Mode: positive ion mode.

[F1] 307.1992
122.096=24 [C8H12N+], 126.089=9,
180.099=5, 182.117=100 [C10H16NO2+],
183.116=7 [C14H15+], 247.178=14 [C15H23N2O+ loss of C2H4O2],
289.191=7 [C17H25N2O2+ loss of H2O], 291.197=5,
305.203=5, 307.201=87 [C17H27N2O3+ (precursor)]
-> Ion C17H27N2O3+, likely [M+H]+ of C17H26N2O3; structure open. (p = 0.76). Retention time: 265 s.

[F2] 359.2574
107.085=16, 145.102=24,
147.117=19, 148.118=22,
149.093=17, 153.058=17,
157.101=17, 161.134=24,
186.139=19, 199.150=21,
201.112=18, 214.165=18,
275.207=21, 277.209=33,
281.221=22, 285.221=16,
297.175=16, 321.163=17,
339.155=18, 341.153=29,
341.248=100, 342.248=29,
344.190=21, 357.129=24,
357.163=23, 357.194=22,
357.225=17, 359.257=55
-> The ion is C23H35O3+. Much of the strong signal is not assigned to this ion. Retention time: 274 s.

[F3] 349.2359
109.103=8, 135.117=8 [C10H15+],
149.130=16, 151.076=11 [C9H11O2+],
157.099=10, 161.135=15,
163.073=8, 171.115=12,
175.143=9, 195.098=15,
213.113=9 [C11H17O4+], 217.126=8,
221.155=11, 243.143=8,
249.146=8, 253.197=8,
255.211=10 [C19H27+ loss of C2H6O4], 257.165=21,
295.206=10 [C21H27O+ loss of 3 H2O], 301.165=11,
313.218=70 [C21H29O2+ loss of 2 H2O], 314.220=11,
329.217=9, 331.012=9,
331.224=100 [C21H31O3+ loss of H2O], 332.234=24 [C21H32O3+•],
347.194=44, 349.233=33 [C21H33O4+ (precursor)]
-> Ion C21H33O4+, likely [M+H]+ of C21H32O4; structure open. (p = 0.75). Retention time: 273 s.
Candidates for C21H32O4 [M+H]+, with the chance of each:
- Alfadolone, CC12CC(=O)C3C(CCC4CC(O)CCC43C)C1CCC2C(=O)CO, p=0.26
- CC(=O)C1(O)CCC2C3CCC4CC(O)CCC4(C)C3C(=O)CC21C, p=0.15
- 3,17,20-trihydroxy-pregn-5-en-11-one, CC(O)C1(O)CCC2C3CC=C4CC(O)CCC4(C)C3C(=O)CC21C, p=0.03
- other, p=0.56

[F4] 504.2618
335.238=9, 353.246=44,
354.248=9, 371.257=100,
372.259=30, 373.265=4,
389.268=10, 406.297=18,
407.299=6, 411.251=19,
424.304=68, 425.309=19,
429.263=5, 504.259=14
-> Ion formula probably C24H42NO8S+. This scan alone may not settle the call. Retention time: 276 s.

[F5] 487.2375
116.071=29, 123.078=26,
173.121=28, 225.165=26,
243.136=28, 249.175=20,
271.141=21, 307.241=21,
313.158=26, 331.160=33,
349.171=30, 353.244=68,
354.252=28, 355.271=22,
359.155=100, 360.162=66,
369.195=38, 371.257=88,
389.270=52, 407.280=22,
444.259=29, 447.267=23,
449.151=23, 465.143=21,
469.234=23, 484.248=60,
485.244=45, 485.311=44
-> Mass differences fit SO3 to 407.280. By mass alone: 116.071 C5H10NO2+. No confident formula. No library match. Retention time: 270 s.

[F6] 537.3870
84.079=3, 86.097=4 [C5H12N+],
129.101=7 [C6H13N2O+], 147.113=6 [C6H15N2O2+],
148.059=7 [C5H10NO4+], 175.116=3,
213.121=4, 229.158=5 [C16H21O+],
242.121=4, 319.242=4,
337.177=3 [C17H25N2O5+], 337.255=8 [C17H37O6+],
424.182=3, 456.280=5,
465.252=3, 483.297=4,
483.356=21 [C30H47N2O3+ loss of 3 H2O], 498.323=3,
501.371=8 [C30H49N2O4+ loss of 2 H2O], 502.319=4,
502.373=4, 519.373=7,
520.327=5, 520.377=4,
521.328=4, 535.235=4,
535.291=4, 537.389=100 [C30H53N2O6+ (precursor)]
-> Tentatively Lys-CA, CC(CCC(=O)NC(CCCCN)C(=O)O)C1CCC2C3C(O)CC4CC(O)CCC4(C)C3CC(O)C12C or a related isomer (C30H52N2O6, [M+H]+). (p = 0.58). Retention time: 270 s.
Candidates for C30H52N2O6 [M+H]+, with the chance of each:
- Lys-CA, CC(CCC(=O)NC(CCCCN)C(=O)O)C1CCC2C3C(O)CC4CC(O)CCC4(C)C3CC(O)C12C, p=0.28
- CC(CCC(=O)C(N)(CCCCN)C(=O)O)C1CCC2C3C(O)CC4CC(O)CCC4(C)C3CC(O)C12C, p=0.06
- other, p=0.66

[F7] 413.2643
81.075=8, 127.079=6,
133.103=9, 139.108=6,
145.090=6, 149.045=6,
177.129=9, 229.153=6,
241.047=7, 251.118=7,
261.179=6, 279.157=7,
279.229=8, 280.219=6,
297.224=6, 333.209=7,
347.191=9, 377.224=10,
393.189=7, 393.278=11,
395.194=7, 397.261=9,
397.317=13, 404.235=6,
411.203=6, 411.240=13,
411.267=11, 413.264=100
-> Ion formula probably C24H38NaO4+. This scan alone may not settle the call. Retention time: 290 s.

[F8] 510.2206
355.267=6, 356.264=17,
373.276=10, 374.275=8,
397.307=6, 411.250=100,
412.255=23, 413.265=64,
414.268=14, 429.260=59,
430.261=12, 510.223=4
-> Ion C24H38NaO8S+, likely [M+Na]+ of C24H38O8S; structure open. The selected precursor is its M+1 isotope peak. (p = 0.71). Retention time: 277 s.

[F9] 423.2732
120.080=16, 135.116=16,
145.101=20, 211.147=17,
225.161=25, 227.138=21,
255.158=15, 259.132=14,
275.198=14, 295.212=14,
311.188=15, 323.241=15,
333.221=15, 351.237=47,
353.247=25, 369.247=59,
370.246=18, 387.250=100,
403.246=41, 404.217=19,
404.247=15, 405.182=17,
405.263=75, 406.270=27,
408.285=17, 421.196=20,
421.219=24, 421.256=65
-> Mass differences fit H2O to 405.263, 2 H2O to 387.250. By mass alone: 145.101 C11H13+, 135.116 C10H15+, 120.080 C8H10N+. Often a marker: 120.080 (phenylalanine immonium); isomers are possible. No confident formula. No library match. Retention time: 264 s.

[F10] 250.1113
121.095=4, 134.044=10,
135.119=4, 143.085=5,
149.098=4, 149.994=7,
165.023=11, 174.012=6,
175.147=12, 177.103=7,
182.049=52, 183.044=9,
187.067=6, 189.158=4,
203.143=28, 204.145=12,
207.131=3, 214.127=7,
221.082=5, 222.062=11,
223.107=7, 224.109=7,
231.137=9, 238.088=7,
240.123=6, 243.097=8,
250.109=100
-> Ion formula probably C11H16N5S+. This scan alone may not settle the call. Retention time: 273 s.

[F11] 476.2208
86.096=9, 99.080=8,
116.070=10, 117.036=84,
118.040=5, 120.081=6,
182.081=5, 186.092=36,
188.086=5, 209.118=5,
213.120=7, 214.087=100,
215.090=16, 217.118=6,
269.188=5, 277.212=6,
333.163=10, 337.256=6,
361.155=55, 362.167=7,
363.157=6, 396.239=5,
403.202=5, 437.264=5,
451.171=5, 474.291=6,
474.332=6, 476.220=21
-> By mass alone: 120.081 C8H10N+, 116.070 C5H10NO2+, 86.096 C5H12N+. No confident formula. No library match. Retention time: 267 s.

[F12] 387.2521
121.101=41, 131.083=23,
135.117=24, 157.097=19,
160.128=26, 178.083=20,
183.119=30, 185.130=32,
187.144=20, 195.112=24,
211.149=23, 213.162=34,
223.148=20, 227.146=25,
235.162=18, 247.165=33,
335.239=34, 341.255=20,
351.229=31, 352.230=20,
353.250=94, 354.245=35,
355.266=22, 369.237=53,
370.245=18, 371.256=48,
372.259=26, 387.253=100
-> The ion is C24H35O4+. Retention time: 269 s.

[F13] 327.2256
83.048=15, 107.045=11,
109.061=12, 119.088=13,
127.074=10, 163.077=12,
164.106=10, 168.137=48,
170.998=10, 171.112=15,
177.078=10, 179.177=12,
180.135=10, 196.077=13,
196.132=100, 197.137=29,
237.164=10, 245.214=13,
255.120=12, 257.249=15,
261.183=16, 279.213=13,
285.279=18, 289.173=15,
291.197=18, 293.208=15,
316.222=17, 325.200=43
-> Ion formula probably C17H31N2O4+. This scan alone may not settle the call. Retention time: 288 s.

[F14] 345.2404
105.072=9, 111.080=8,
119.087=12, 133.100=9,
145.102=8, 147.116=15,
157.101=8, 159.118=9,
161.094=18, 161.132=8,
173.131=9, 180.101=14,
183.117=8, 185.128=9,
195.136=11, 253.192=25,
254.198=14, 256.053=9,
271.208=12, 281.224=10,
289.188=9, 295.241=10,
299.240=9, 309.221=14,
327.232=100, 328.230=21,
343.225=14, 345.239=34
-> The ion is C22H33O3+. This scan alone may not settle the call. Retention time: 268 s.

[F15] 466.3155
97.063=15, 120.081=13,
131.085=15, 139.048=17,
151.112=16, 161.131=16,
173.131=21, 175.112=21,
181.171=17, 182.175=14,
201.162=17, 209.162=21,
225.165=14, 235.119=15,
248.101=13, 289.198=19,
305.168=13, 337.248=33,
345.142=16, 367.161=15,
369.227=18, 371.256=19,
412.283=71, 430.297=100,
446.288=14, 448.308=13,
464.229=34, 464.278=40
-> [M+H]+ of C26H43NO6: glycocholic acid, CC(CCC(=O)NCC(=O)O)C1CCC2C3C(O)CC4CC(O)CCC4(C)C3CC(O)C12C, or an isomer much like it. Retention time: 265 s.

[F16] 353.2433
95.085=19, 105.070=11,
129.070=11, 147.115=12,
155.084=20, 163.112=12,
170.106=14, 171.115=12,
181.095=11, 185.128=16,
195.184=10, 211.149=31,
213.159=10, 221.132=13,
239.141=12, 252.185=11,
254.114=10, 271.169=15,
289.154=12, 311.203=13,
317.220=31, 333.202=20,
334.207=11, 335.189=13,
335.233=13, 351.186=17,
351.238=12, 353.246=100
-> Ion formula probably C24H33O2+. This scan alone may not settle the call. Retention time: 271 s.

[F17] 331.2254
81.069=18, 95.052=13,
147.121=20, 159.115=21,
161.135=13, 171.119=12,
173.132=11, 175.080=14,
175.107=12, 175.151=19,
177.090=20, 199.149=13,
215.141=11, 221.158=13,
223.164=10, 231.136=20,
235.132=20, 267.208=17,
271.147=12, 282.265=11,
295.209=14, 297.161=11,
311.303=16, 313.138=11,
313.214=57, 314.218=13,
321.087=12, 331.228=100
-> Ion C21H31O3+, likely [M+H]+ of C21H30O3; structure open. Retention time: 274 s.

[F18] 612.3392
120.079=16 [C8H10N+], 124.075=17 [C7H10NO+],
126.054=7 [C6H8NO2+], 136.076=7 [C8H10NO+],
144.070=8, 164.072=7,
180.100=100 [C10H14NO2+], 181.104=16,
183.146=24, 202.121=19,
203.128=5, 204.085=12 [C8H14NO5+],
211.145=8 [C11H19N2O2+], 230.116=36 [C14H16NO2+],
231.122=5, 269.127=8 [C16H17N2O2+],
287.136=42, 303.168=90,
304.170=18, 412.232=9,
445.238=7 [C29H33O4+], 469.286=13,
484.245=14, 497.279=49,
498.271=6, 609.328=37,
610.321=10, 612.343=41 [C32H46N5O7+ (precursor)]
-> Ion formula probably C32H46N5O7+. This scan alone may not settle the call. (p = 0.57). Retention time: 275 s.

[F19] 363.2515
119.087=16, 133.103=8,
135.117=11 [C10H15+], 145.099=16,
147.117=11 [C11H15+], 159.116=28 [C12H15+],
161.130=12, 173.132=13 [C13H17+],
174.127=8, 179.108=7,
185.129=13, 187.151=11,
199.146=12 [C15H19+], 203.109=8,
241.194=9 [C18H25+], 253.194=32 [C19H25+],
254.198=18, 281.227=15 [C21H29+ loss of CH6O4],
287.138=10, 299.233=28,
309.215=9, 327.232=100 [C22H31O2+ loss of 2 H2O],
328.235=28, 329.236=10,
345.240=41 [C22H33O3+ loss of H2O], 346.246=12,
361.164=8, 363.253=17 [C22H35O4+ (precursor)]
-> Ion C22H35O4+, likely [M+H]+ of C22H34O4; structure open. Likely class: Steroids and steroid derivatives. (p = 0.82). Retention time: 268 s.
Candidates, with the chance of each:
- CC1C(=O)OC2CC3C4CCC5CC(O)C(O)CC5(C)C4CCC3(C)C21 as [M+H]+, p=0.07
- Dinorhyocholic acid, CC(C(=O)O)C1CCC2C3C(O)C(O)C4CC(O)CCC4(C)C3CCC12C as [M+H-H2O]+, p=0.07
- other, p=0.86

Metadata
Species: Mus musculus
MS platform: maXis
Preparation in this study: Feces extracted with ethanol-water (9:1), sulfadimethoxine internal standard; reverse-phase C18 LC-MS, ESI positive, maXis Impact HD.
Material: feces
Method: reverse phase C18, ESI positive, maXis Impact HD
Strain: C57Bl/6
Treatment: high-fat diet
Antibiotics: none
Extract: ethanol-water (9:1)
Genotype: wild type
Time: 11 months
Health: NASH, obesity, HCC
Title: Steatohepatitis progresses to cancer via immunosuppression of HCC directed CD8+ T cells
